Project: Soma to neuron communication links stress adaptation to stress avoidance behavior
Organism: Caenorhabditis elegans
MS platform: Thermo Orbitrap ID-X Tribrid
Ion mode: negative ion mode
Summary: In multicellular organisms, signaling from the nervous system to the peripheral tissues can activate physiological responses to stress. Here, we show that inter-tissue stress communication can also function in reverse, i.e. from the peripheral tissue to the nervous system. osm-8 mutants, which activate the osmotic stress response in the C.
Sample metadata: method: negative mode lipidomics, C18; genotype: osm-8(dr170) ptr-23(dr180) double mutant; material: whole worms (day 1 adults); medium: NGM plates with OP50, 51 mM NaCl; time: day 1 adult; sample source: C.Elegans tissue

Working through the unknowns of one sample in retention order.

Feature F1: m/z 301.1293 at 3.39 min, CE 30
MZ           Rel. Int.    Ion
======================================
59.0139      100          C2H3O2-
301.1302     26           C14H21O7- (precursor)
87.0087      25           C3H3O3-
234.7810     19
66.0570      17
Call: Best ion formula, uncertain: C14H21O7-. The spectrum may be mixed.

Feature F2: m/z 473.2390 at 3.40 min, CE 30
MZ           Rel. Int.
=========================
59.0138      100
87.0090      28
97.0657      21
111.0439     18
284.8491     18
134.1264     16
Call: No formula scored well. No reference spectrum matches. The spectrum may be mixed.

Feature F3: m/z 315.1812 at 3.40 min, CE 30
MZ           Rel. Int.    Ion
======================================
59.0139      100          C2H3O2-
315.1829     25           C16H27O6- (precursor)
87.0089      19           C3H3O3-
297.2452     18
52.9120      10
Call: Best ion formula, uncertain: C16H27O6-. The spectrum may be mixed.

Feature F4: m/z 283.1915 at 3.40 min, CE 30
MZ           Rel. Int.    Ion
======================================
283.1912     100          C16H27O4- (precursor)
99.0450      37           C5H7O2- loss of C11H20O2
83.0501      32           C5H7O-
239.2010     29           C15H27O2- loss of CO2
57.0346      24           C3H5O-
201.0252     23
200.0547     21
154.9160     17
91.9500      16
Call: Ion formula C16H27O4-; adduct and structure open. A better scan would help confirm this. The spectrum may be mixed.

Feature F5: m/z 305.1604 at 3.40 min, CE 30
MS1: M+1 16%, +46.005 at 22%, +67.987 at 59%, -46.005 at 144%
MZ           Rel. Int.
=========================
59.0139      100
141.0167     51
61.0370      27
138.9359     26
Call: Best ion formula, uncertain: C14H25O7-. A better scan would help confirm this.

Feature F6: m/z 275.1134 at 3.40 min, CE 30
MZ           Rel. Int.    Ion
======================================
59.0140      100          C2H3O2-
275.1143     60           C12H19O7- (precursor)
143.0718     56           C7H11O3- loss of C5H8O4
99.0447      55           C5H7O2- loss of C7H12O5
64.0207      43
209.7743     41
155.8904     36
Call: Best ion formula, uncertain: C12H19O7-. A better scan would help confirm this. The spectrum may be mixed.

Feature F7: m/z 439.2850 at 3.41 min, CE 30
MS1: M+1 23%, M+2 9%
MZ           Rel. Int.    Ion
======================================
439.2848     100          C28H39O4- (precursor)
395.2950     32           C27H39O2- loss of CO2
338.2254     7            C23H30O2-•
59.0138      4            C2H3O2-
421.0995     3
188.8009     3
232.1427     3
121.0296     3            C7H5O2-
239.0270     3
102.1425     3
Call: Likely formula C28H40O4 ([M-H]-, ion C28H39O4-). A better scan would help confirm this.

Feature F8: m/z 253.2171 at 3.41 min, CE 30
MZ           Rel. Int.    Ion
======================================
253.2171     100          C16H29O2- (precursor)
209.1544     46           C13H21O2- loss of C3H8
62.0343      10
87.0090      9
81.9450      8
Call: Likely formula C16H30O2 ([M-H]-, ion C16H29O2-). The spectrum may be mixed.
